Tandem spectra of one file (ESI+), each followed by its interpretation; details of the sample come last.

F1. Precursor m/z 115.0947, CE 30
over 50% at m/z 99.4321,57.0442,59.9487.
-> Tentative composition C6H12NO+. What was isolated is the M+1 isotope of that ion. The spectrum may be mixed. Eluted at 136 s.

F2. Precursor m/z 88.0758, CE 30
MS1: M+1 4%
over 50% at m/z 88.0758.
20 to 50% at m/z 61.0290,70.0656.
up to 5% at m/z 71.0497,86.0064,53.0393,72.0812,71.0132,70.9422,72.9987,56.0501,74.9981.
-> Ion C4H10NO+, likely [M+H]+ of C4H9NO; structure open. Eluted at 136 s.
Possible structures for C4H9NO [M+H]+ (probability): 1-ethylaziridin-2-ol, CCN1CC1O: 3%; 1-(ethylamino)ethenol, C=C(O)NCC: 3%; 2-methylazetidin-2-ol, CC1(O)CCN1: 3%; 2-aminobut-3-en-2-ol, C=CC(C)(N)O: 3%; something else: 88%
Peak formulas, by exact mass: m/z 53.0393 C4H5+ loss of H2O + NH3; m/z 70.0656 C4H8N+ loss of H2O; m/z 71.0497 C4H7O+ loss of NH3; m/z 88.0758 precursor

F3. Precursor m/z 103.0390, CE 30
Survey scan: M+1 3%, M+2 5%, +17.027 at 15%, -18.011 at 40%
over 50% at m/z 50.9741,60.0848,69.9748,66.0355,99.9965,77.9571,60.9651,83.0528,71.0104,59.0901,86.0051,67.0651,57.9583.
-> Tentative composition C4H7O3+. Some main peaks are unassigned, so the spectrum may be mixed. Eluted at 137 s.

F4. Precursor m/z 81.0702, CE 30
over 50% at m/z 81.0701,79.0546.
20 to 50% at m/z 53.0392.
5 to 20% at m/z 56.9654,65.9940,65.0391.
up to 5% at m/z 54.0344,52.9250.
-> Tentative composition C6H9+. The spectrum may be mixed. Eluted at 139 s.

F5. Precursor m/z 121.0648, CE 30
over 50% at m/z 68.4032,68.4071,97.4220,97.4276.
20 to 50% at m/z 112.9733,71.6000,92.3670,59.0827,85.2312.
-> Tentative composition C8H9O+. May be an in-source fragment. Some main peaks are unassigned, so the spectrum may be mixed. The spectrum may be mixed. Eluted at 140 s.

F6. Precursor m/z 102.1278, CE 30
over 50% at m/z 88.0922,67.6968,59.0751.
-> Tentative composition C6H16N+. A better scan would help confirm this. Some main peaks are unassigned, so the spectrum may be mixed. The spectrum may be mixed. Eluted at 140 s.

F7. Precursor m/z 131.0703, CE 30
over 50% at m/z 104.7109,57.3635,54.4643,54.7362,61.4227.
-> Tentative composition C6H11O3+. A better scan would help confirm this. Some main peaks are unassigned, so the spectrum may be mixed. The spectrum may be mixed. Eluted at 141 s.

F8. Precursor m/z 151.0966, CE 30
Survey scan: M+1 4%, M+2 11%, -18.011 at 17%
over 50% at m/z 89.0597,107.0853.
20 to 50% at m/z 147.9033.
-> Ion C6H15O4+, likely [M+H]+ of C6H14O4; structure open. Eluted at 142 s.

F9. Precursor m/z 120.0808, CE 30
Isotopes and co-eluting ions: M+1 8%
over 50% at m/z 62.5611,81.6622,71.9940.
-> Tentative composition C8H10N+. May be an in-source fragment. Some main peaks are unassigned, so the spectrum may be mixed. Eluted at 143 s.

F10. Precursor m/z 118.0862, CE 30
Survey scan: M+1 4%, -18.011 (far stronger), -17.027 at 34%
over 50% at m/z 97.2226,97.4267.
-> Tentative composition C5H12NO2+. A better scan would help confirm this. Some main peaks are unassigned, so the spectrum may be mixed. Eluted at 143 s.

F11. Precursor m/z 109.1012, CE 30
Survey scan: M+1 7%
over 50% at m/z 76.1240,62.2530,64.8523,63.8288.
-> Composition C8H13+; not identified further. May be an in-source fragment. Some main peaks are unassigned, so the spectrum may be mixed. Eluted at 143 s.

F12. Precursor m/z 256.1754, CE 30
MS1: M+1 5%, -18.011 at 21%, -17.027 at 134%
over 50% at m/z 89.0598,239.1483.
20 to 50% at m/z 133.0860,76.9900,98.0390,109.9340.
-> Likely pentaethylene glycol, OCCOCCOCCOCCOCCO (C10H22O6, [M+NH4]+). Likely class: Organooxygen compounds. Eluted at 143 s.
Possible structures for C10H22O6 [M+NH4]+ (probability): pentaethylene glycol, OCCOCCOCCOCCOCCO: 87%; something else: 13%
Peak formulas, by exact mass: m/z 89.0598 C4H9O2+ from *CCOCCO; m/z 239.1483 C10H23O6+ loss of NH3

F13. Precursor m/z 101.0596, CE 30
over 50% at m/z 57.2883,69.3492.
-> Tentative composition C5H9O2+. This ion alone may not settle the call. Some main peaks are unassigned, so the spectrum may be mixed. The spectrum may be mixed. Eluted at 144 s.

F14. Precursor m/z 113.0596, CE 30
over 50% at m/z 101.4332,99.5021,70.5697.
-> Tentative composition C6H9O2+. A better scan would help confirm this. Some main peaks are unassigned, so the spectrum may be mixed. The spectrum may be mixed. Eluted at 144 s.

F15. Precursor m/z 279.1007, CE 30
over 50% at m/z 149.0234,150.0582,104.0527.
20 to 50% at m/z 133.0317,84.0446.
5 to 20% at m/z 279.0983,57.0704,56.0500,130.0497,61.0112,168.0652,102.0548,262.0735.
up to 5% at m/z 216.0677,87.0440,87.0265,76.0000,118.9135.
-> Likely gamma-Glutamylmethionine, CSCCC(NC(=O)CCC(N)C(=O)O)C(=O)O (C10H18N2O5S, [M+H]+). Likely class: Carboxylic acids and derivatives. The spectrum may be mixed. Eluted at 145 s.
Possible structures for C10H18N2O5S [M+H]+ (probability): gamma-Glutamylmethionine, CSCCC(NC(=O)CCC(N)C(=O)O)C(=O)O: 81%; something else: 19%
Peak formulas, by exact mass: m/z 56.0500 C3H6N+; m/z 57.0704 C4H9+; m/z 61.0112 C2H5S+; m/z 84.0446 C4H6NO+ loss of C6H13NO4S; m/z 102.0548 C4H8NO2+ from *CCC(N)C(=O)O; m/z 104.0527 C4H10NS+ loss of C6H9NO5; m/z 130.0497 C5H8NO3+ from *C(=O)CCC(N)C(=O)O; m/z 133.0317 C5H9O2S+ from *C(CCSC)C(=O)O; m/z 149.0234 C8H5O3+ loss of C2H14N2O2S; m/z 150.0582 C5H12NO2S+ from *NC(CCSC)C(=O)O; m/z 168.0652 C8H10NO3+ loss of C2H9NO2S; m/z 262.0735 C10H16NO5S+ loss of NH3; m/z 279.0983 precursor

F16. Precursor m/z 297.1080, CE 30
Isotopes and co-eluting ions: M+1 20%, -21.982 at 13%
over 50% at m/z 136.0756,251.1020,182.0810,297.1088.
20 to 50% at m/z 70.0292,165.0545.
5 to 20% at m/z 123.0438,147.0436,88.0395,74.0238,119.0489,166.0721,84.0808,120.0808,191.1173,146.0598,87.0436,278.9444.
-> Tentatively NC(CC(=O)NC(Cc1ccc(O)cc1)C(=O)O)C(=O)O (C13H16N2O6, [M+H]+). Eluted at 145 s.
Possible structures for C13H16N2O6 [M+H]+ (probability): NC(CC(=O)NC(Cc1ccc(O)cc1)C(=O)O)C(=O)O: 61%; Aspartyltyrosine, NC(CC(=O)O)C(=O)NC(Cc1ccc(O)cc1)C(=O)O: 9%; something else: 30%
Peak formulas, by exact mass: m/z 70.0292 C3H4NO+; m/z 74.0238 C2H4NO2+; m/z 84.0808 C5H10N+; m/z 87.0436 C4H7O2+; m/z 88.0395 C3H6NO2+; m/z 119.0489 C8H7O+ loss of C5H10N2O5; m/z 120.0808 C8H10N+ loss of C5H7NO6; m/z 123.0438 C7H7O2+ loss of C6H10N2O4; m/z 136.0756 C8H10NO+ loss of C5H7NO5; m/z 146.0598 C9H8NO+ loss of C4H9NO5; m/z 147.0436 C9H7O2+ loss of C4H10N2O4; m/z 165.0545 C9H9O3+ loss of C4H8N2O3; m/z 182.0810 C9H12NO3+ loss of C4H5NO3; m/z 191.1173 C11H15N2O+ loss of C2H2O5; m/z 251.1020 C12H15N2O4+ loss of CH2O2; m/z 297.1088 precursor

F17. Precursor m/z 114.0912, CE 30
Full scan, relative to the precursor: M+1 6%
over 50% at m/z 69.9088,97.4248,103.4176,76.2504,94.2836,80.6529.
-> Tentative composition C6H12NO+. A better scan would help confirm this. Some main peaks are unassigned, so the spectrum may be mixed. Eluted at 145 s.

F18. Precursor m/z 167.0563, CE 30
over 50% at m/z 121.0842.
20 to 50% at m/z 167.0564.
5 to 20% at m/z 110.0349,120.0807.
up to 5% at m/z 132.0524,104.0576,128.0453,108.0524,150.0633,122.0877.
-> Composition C6H7N4O2+; not identified further. A better scan would help confirm this. Some main peaks are unassigned, so the spectrum may be mixed. The spectrum may be mixed. Eluted at 145 s.

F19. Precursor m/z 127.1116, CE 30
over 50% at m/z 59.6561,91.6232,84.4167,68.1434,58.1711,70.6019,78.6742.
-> Tentative composition C8H15O+. A better scan would help confirm this. Some main peaks are unassigned, so the spectrum may be mixed. The spectrum may be mixed. Eluted at 145 s.

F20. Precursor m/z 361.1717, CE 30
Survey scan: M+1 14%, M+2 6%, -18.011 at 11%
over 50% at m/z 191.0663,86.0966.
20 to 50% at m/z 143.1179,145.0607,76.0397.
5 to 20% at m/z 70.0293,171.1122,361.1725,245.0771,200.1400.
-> Tentative composition C14H25N4O7+. Eluted at 146 s.
Possible structures for C14H24N4O7 [M+H]+ (probability): CCC(C)C(NC(=O)CN)C(=O)NC(CC(=O)O)C(=O)NCC(=O)O (in silico): 6%; CC(C)CC(NC(=O)CN)C(=O)NC(CC(=O)O)C(=O)NCC(=O)O (in silico): 4%; CCCC(NC(=O)C(C)N)C(=O)NC(CC(=O)O)C(=O)NCC(=O)O (in silico): 3%; something else: 87%
Peak formulas, by exact mass: m/z 70.0293 C3H4NO+; m/z 76.0397 C2H6NO2+; m/z 86.0966 C5H12N+; m/z 143.1179 C7H15N2O+; m/z 145.0607 C5H9N2O3+; m/z 171.1122 C8H15N2O2+ loss of C6H10N2O5; m/z 191.0663 C6H11N2O5+ loss of C8H14N2O2; m/z 200.1400 C9H18N3O2+ loss of C5H7NO5; m/z 245.0771 C9H13N2O6+ loss of C5H12N2O; m/z 361.1725 precursor

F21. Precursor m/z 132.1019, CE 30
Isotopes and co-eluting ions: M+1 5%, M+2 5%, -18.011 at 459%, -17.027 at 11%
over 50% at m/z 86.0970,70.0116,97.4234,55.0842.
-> Ion C6H14NO2+, likely [M+H]+ of C6H13NO2; structure open. Some main peaks are unassigned, so the spectrum may be mixed. Eluted at 147 s.

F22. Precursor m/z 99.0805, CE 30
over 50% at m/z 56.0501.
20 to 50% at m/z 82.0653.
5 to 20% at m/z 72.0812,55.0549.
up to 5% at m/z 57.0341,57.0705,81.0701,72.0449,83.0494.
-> Small ions: 56.0501 C3H6N+, 55.0549 C4H7+. The spectrum may be mixed. Eluted at 147 s.

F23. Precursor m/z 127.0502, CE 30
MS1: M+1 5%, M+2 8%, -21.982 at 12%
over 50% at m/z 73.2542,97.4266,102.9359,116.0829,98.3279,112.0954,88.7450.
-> Tentative composition C5H7N2O2+. Some main peaks are unassigned, so the spectrum may be mixed. Eluted at 147 s.

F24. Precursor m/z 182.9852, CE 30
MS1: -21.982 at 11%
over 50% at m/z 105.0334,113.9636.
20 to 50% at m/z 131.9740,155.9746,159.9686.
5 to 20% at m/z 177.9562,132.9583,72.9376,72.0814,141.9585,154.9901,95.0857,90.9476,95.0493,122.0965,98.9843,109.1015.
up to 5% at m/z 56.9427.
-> Likely inorganic or metal-containing ion. Eluted at 148 s.

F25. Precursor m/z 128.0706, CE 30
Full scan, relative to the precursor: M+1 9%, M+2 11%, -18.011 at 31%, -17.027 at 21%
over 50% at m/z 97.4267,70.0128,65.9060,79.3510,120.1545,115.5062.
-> Tentative composition C6H10NO2+. Some main peaks are unassigned, so the spectrum may be mixed. Eluted at 149 s.

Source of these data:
MS platform: Thermo Scientific Q Exactive Plus
